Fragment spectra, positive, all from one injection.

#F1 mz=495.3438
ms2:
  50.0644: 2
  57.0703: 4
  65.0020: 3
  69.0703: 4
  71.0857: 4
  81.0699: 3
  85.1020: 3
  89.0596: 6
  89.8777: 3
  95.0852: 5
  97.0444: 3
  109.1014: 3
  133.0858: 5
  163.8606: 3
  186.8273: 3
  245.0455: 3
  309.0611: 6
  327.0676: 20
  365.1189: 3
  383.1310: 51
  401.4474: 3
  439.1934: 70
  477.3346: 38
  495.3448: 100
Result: Composition C30H48NaO4+; not identified further. A better scan would help confirm this. RT 7.8 min.

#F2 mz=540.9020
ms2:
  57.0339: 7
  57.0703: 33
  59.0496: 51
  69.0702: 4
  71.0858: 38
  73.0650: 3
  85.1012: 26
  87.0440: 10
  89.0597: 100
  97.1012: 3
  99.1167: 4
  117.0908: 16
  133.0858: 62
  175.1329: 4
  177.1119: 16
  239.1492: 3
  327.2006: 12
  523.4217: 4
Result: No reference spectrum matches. No formula scored well. Small ions: 133.0858 C6H13O3+, 117.0908 C6H13O2+, 89.0597 C4H9O2+, 87.0440 C4H7O2+, 85.1012 C6H13+, 71.0858 C5H11+, 59.0496 C3H7O+, 57.0703 C4H9+, 57.0339 C3H5O+. Possible markers: 133.0858 (polyethylene glycol unit), 89.0597 (polyethylene glycol unit). RT 7.5 min.

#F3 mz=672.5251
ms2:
  57.0703: 31  # C4H9+
  59.0495: 8  # C3H7O+
  71.0857: 45  # C5H11+
  73.0650: 7  # C4H9O+
  85.1013: 26  # C6H13+
  87.0440: 8  # C4H7O2+
  89.0597: 100  # C4H9O2+
  103.0751: 7  # C5H11O2+
  117.0910: 6  # C6H13O2+
  133.0858: 57  # C6H13O3+
  177.1120: 16  # C8H17O4+
  187.9120: 3
  328.7121: 3
  342.4156: 4
  356.7147: 4
  358.4138: 4
  408.9675: 4
Result: [M+NH4]+ of C34H70O11; a weak lead is CCCCCCCCCCCCCCOCCOCCOCCOCCOCCOCCOCCOCCOCCOCCO or something close to it. Likely class: Organooxygen compounds. RT 7.6 min.
Candidates for C34H70O11 [M+NH4]+, with the chance of each: CCCCCCCCCCCCCCOCCOCCOCCOCCOCCOCCOCCOCCOCCOCCO (59%); none of these (41%)

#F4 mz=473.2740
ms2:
  57.0703: 21  # C4H9+
  69.0337: 13  # C4H5O+
  113.0232: 100  # C5H5O3+
  157.0130: 4  # C6H5O5+
  159.0287: 18  # C6H7O5+
  166.9981: 4
  169.0858: 24  # C9H13O3+
  179.0680: 4
  185.0077: 10  # C7H5O6+
  203.0184: 21  # C7H7O7+
  231.0137: 23  # C8H7O8+
  259.0361: 4
  259.0804: 8  # C11H15O7+
  287.0755: 4  # C12H15O8+
  315.0974: 4
  315.1434: 12  # C15H23O7+
  389.1709: 5
Result: C24H41O9+; most likely C24H40O9 as [M+H]+. No structure assigned. Likely class: Carboxylic acids and derivatives. RT 7.9 min.
Candidates for C24H40O9 [M+H]+, with the chance of each: tetrabutyl oxolane-2,3,4,5-tetracarboxylate, CCCCOC(=O)C1OC(C(=O)OCCCC)C(C(=O)OCCCC)C1C(=O)OCCCC (15%); tetrakis(2-methylpropyl) oxolane-2,3,4,5-tetracarboxylate, CC(C)COC(=O)C1OC(C(=O)OCC(C)C)C(C(=O)OCC(C)C)C1C(=O)OCC(C)C (13%); none of these (72%)

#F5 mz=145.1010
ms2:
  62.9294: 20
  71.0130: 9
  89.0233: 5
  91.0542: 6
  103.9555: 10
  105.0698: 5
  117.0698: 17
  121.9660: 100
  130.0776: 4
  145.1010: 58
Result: Composition C11H13+; not identified further. A better scan would help confirm this. Much of the strong signal is not assigned to this ion. RT 7.6 min.

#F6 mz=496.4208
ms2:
  57.0703: 39  # C4H9+
  59.0495: 27  # C3H7O+
  69.0702: 6  # C5H9+
  71.0858: 42  # C5H11+
  73.0652: 5  # C4H9O+
  83.0856: 4
  85.1012: 32  # C6H13+
  89.0597: 100
  99.1168: 3
  103.0754: 34  # C5H11O2+
  111.1167: 5  # C8H15+
  113.1327: 5  # C8H17+
  133.0858: 53
  147.1019: 5  # C7H15O3+
  177.1118: 18
  195.1223: 7  # C8H19O5+
  239.1254: 3
  283.1750: 17  # C12H27O7+
  297.1904: 4  # C13H29O7+
  330.9846: 3
  416.7166: 4
  478.3383: 12
  479.3945: 6  # C26H55O7+ (NH3 lost)
Result: [M+NH4]+ of C26H54O7; a weak lead is 3,6,9,12,15,18-Hexaoxadotriacontan-1-ol, CCCCCCCCCCCCCCOCCOCCOCCOCCOCCOCCO or something close to it. Likely class: Organooxygen compounds. RT 7.7 min.
Candidates for C26H54O7 [M+NH4]+, with the chance of each: 3,6,9,12,15,18-Hexaoxadotriacontan-1-ol, CCCCCCCCCCCCCCOCCOCCOCCOCCOCCOCCO (56%); none of these (44%)

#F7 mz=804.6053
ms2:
  52.0706: 3
  57.0704: 30  # C4H9+
  69.0700: 4  # C5H9+
  71.0859: 31  # C5H11+
  73.0651: 13  # C4H9O+
  85.1012: 24  # C6H13+
  87.0440: 17  # C4H7O2+
  89.0597: 100  # C4H9O2+
  101.0780: 4
  117.0911: 11  # C6H13O2+
  126.9853: 5
  133.0858: 48  # C6H13O3+
  150.8359: 4
  177.1117: 19  # C8H17O4+
  502.7434: 5
Result: [M+NH4]+ of C40H82O14; a weak lead is CCCCCCCCCCCCCCOCCOCCOCCOCCOCCOCCOCCOCCOCCOCCOCCOCCOCCO or something close to it. Likely class: Organooxygen compounds. RT 7.7 min.
Candidates for C40H82O14 [M+NH4]+, with the chance of each: CCCCCCCCCCCCCCOCCOCCOCCOCCOCCOCCOCCOCCOCCOCCOCCOCCOCCO (51%); none of these (49%)

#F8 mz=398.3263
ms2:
  57.0704: 10  # C4H9+
  60.0448: 34  # C2H6NO+
  67.0545: 9  # C5H7+
  69.0701: 6  # C5H9+
  71.0494: 11  # C4H7O+
  71.0858: 7  # C5H11+
  73.0285: 9  # C3H5O2+
  79.0542: 6  # C6H7+
  81.0700: 9  # C6H9+
  83.0855: 7  # C6H11+
  85.1012: 6  # C6H13+
  93.0697: 6  # C7H9+
  95.0855: 9  # C7H11+
  98.0600: 57  # C5H8NO+
  99.0440: 100  # C5H7O2+
  100.0757: 12  # C5H10NO+
  140.0704: 18  # C7H10NO2+
  170.0807: 7  # C8H12NO3+
  252.2685: 9  # C17H34N+
  264.2682: 38  # C18H34N+
  265.2525: 22  # C18H33O+
  282.2791: 19  # C18H36NO+
  300.2888: 14  # C18H38NO2+ (C5H6O2 lost)
  332.2922: 7
  344.2946: 9  # C23H38NO+ (3 H2O lost)
  362.3052: 25  # C23H40NO2+ (2 H2O lost)
  380.3157: 59  # C23H42NO3+ (H2O lost)
  398.3269: 60  # C23H44NO4+ precursor
Result: Ion formula probably C23H44NO4+. RT 7.6 min.

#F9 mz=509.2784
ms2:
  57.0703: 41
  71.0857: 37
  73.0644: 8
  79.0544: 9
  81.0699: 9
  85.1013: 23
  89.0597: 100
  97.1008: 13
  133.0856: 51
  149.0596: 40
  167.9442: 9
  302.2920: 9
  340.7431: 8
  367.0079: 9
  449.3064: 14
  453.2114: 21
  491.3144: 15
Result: Ion formula probably C29H43NaO4P+. Another ion of the same compound would help confirm this. RT 7.6 min.

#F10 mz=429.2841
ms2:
  57.0703: 38  # C4H9+
  69.0701: 44  # C5H9+
  71.0494: 44  # C4H7O+
  71.0857: 40  # C5H11+
  81.0700: 44  # C6H9+
  83.0856: 26  # C6H11+
  93.0699: 28  # C7H9+
  95.0855: 62  # C7H11+
  97.0648: 22  # C6H9O+
  97.1012: 26  # C7H13+
  105.0698: 20  # C8H9+
  107.0854: 45  # C8H11+
  109.1008: 48  # C8H13+
  119.0856: 23  # C9H11+
  121.1012: 23  # C9H13+
  123.1166: 22  # C9H15+
  125.0960: 27  # C8H13O+
  131.0855: 26  # C10H11+
  135.1167: 33  # C10H15+
  145.1012: 24  # C11H13+
  147.1167: 23  # C11H15+
  151.0750: 26  # C9H11O2+
  157.1011: 25  # C12H13+
  159.1169: 22  # C12H15+
  179.0703: 33  # C10H11O3+
  225.0755: 100  # C11H13O5+
  393.3529: 23
  411.3670: 46
Result: C23H41O7+; most likely C23H40O7 as [M+H]+. No structure assigned. A better scan would help confirm this. RT 7.7 min.

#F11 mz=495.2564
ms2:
  57.0702: 2  # C4H9+
  62.9431: 1
  83.0857: 1  # C6H11+
  95.0854: 2  # C7H11+
  109.1010: 2  # C8H13+
  118.8904: 1
  121.1011: 1  # C9H13+
  162.1014: 1
  207.0040: 1
  207.0628: 3  # C9H12NaO4+
  231.1358: 2  # C13H20NaO2+
  245.1506: 5  # C14H22NaO2+
  246.1586: 14
  247.1665: 8  # C14H24NaO2+
  252.7661: 1
  291.0500: 2
  383.1301: 5  # C16H24NaO9+
  393.1909: 2  # C21H29O7+
  439.1931: 20  # C20H32NaO9+ (C4H8 lost)
  495.2559: 100  # C24H40NaO9+ precursor
Result: C24H40NaO9+; most likely C24H40O9 as [M+Na]+. No structure assigned. Another ion of the same compound would help confirm this. RT 7.8 min.

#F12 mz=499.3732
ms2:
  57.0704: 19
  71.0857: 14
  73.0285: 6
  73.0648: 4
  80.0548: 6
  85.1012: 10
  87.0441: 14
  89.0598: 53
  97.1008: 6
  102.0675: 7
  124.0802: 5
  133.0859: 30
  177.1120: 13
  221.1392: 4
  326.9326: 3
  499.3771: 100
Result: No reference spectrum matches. No formula scored well. Small ions: 133.0859 C6H13O3+, 97.1008 C7H13+, 89.0598 C4H9O2+, 87.0441 C4H7O2+, 85.1012 C6H13+, 73.0648 C4H9O+, 73.0285 C3H5O2+, 71.0857 C5H11+, 57.0704 C4H9+. Possible markers: 133.0859 (polyethylene glycol unit), 89.0598 (polyethylene glycol unit). RT 7.6 min.

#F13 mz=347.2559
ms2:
  57.0703: 70  # C4H9+
  69.0702: 4  # C5H9+
  71.0858: 69  # C5H11+
  83.0855: 4  # C6H11+
  85.1012: 45  # C6H13+
  89.0597: 86
  93.0696: 3
  97.1015: 3
  99.1168: 5  # C7H15+
  107.0704: 6  # C4H11O3+
  133.0858: 18
  151.0963: 34
  347.2560: 100  # C20H36NaO3+ precursor
Result: Ion formula probably C20H36NaO3+. Another ion of the same compound would help confirm this. RT 7.6 min.

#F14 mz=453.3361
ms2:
  57.0703: 9  # C4H9+
  71.0858: 8  # C5H11+
  85.1012: 5  # C6H13+
  89.0597: 19
  90.0630: 4
  95.0853: 5  # C7H11+
  107.0853: 4  # C8H11+
  109.1010: 6  # C8H13+
  119.0853: 5  # C9H11+
  121.1010: 5  # C9H13+
  125.0598: 6  # C7H9O2+
  133.0857: 10
  133.1010: 4  # C10H13+
  139.0753: 7  # C8H11O2+
  163.1115: 27  # C11H15O+
  175.1116: 15  # C12H15O+
  187.1480: 8  # C14H19+
  189.1638: 6  # C14H21+
  205.1586: 94  # C14H21O+
  207.1739: 4  # C14H23O+
  215.1429: 24  # C15H19O+
  229.1586: 61  # C16H21O+
  233.1534: 62  # C15H21O2+
  243.1748: 3
  247.1693: 16  # C16H23O2+
  435.3254: 26  # C30H43O2+ (H2O lost)
  436.3714: 3
  453.3360: 100  # C30H45O3+ precursor
Result: Composition C30H45O3+; not identified further. A better scan would help confirm this. RT 7.7 min.

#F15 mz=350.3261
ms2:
  50.0627: 4
  57.0703: 27  # C4H9+
  59.0195: 4
  71.0857: 24  # C5H11+
  75.9444: 5
  85.1012: 17  # C6H13+
  89.0597: 100
  133.0856: 15
  151.0964: 63  # C6H15O4+
Result: [M+NH4]+ of C19H40O4; a weak lead is 2-[2-(2-tridecoxyethoxy)ethoxy]ethanol, CCCCCCCCCCCCCOCCOCCOCCO or something close to it. Likely class: Organooxygen compounds. RT 7.5 min.
Candidates for C19H40O4 [M+NH4]+, with the chance of each: 2-[2-(2-tridecoxyethoxy)ethoxy]ethanol, CCCCCCCCCCCCCOCCOCCOCCO (58%); 2-[2-[2-(11-methyldodecoxy)ethoxy]ethoxy]ethanol, CC(C)CCCCCCCCCCOCCOCCOCCO (7%); none of these (35%)

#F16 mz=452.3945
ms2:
  57.0703: 31  # C4H9+
  69.0701: 4
  71.0858: 32  # C5H11+
  85.1012: 22  # C6H13+
  89.0597: 100
  99.1168: 4  # C7H15+
  107.0703: 3
  133.0858: 60
  151.0965: 6  # C6H15O4+
  177.1118: 11
  195.1224: 4  # C8H19O5+
  239.1487: 31  # C10H23O6+
  435.3693: 15  # C24H51O6+ (NH3 lost)
Result: [M+NH4]+ of C24H50O6; a weak lead is CCCCCCCCCCCCCCOCCOCCOCCOCCOCCO or something close to it. Likely class: Organooxygen compounds. RT 7.7 min.
Candidates for C24H50O6 [M+NH4]+, with the chance of each: CCCCCCCCCCCCCCOCCOCCOCCOCCOCCO (55%); none of these (45%)

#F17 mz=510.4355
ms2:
  57.0703: 52  # C4H9+
  69.0701: 5  # C5H9+
  71.0857: 65  # C5H11+
  73.0287: 11  # C3H5O2+
  83.0856: 5  # C6H11+
  85.1012: 58  # C6H13+
  87.0441: 6  # C4H7O2+
  89.0597: 100
  97.1012: 5  # C7H13+
  99.1169: 7  # C7H15+
  103.0389: 7  # C4H7O3+
  107.0701: 4  # C4H11O3+
  133.0858: 56
  154.0864: 6  # C8H12NO2+
  177.1117: 17
  195.1220: 4  # C8H19O5+
  239.1497: 4
  283.1749: 21  # C12H27O7+
  493.4092: 13  # C27H57O7+ (NH3 lost)
Result: [M+NH4]+ of C27H56O7; a weak lead is CCCCCCCCCCCCCCCOCCOCCOCCOCCOCCOCCO or something close to it. Likely class: Organooxygen compounds. RT 7.6 min.
Candidates for C27H56O7 [M+NH4]+, with the chance of each: CCCCCCCCCCCCCCCOCCOCCOCCOCCOCCOCCO (36%); CCCCCCCCCCCCOCCOCCOCCOCCOCCOCCOC(C)C (5%); none of these (59%)

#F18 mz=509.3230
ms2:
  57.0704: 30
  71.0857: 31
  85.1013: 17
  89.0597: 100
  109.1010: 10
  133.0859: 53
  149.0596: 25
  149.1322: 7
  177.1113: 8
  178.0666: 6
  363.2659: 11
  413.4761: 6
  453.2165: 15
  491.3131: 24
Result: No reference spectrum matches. No formula scored well. Neutral losses: H2O to 491.3131, C6H10O4 to 363.2659. Small ions: 149.1322 C11H17+, 133.0859 C6H13O3+, 109.1010 C8H13+, 89.0597 C4H9O2+, 85.1013 C6H13+, 71.0857 C5H11+, 57.0704 C4H9+. Possible markers: 133.0859 (polyethylene glycol unit), 89.0597 (polyethylene glycol unit). RT 7.6 min.

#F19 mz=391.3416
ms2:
  57.0703: 35  # C4H9+
  69.0702: 8  # C5H9+
  71.0857: 49  # C5H11+
  81.0699: 3
  85.1013: 24  # C6H13+
  85.1061: 3
  89.0597: 100
  93.0698: 3
  95.0855: 5  # C7H11+
  97.1013: 3
  107.0703: 8  # C4H11O3+
  121.1006: 3
  133.0857: 44
  149.0230: 9
  151.0964: 8  # C6H15O4+
  165.0888: 3
  177.1122: 6
  195.1225: 37  # C8H19O5+
Result: [M+H]+ of C22H46O5; a weak lead is 2-[2-[2-(2-tetradecoxyethoxy)ethoxy]ethoxy]ethanol, CCCCCCCCCCCCCCOCCOCCOCCOCCO or something close to it. Likely class: Organooxygen compounds. RT 7.8 min.
Candidates for C22H46O5 [M+H]+, with the chance of each: 2-[2-[2-(2-tetradecoxyethoxy)ethoxy]ethoxy]ethanol, CCCCCCCCCCCCCCOCCOCCOCCOCCO (64%); none of these (36%)

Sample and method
Mass spectrometer: Q Exactive
Study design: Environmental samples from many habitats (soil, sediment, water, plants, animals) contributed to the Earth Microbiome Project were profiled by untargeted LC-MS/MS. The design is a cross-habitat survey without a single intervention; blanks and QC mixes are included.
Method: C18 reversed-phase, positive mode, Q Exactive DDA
Run type: blank
Dataset: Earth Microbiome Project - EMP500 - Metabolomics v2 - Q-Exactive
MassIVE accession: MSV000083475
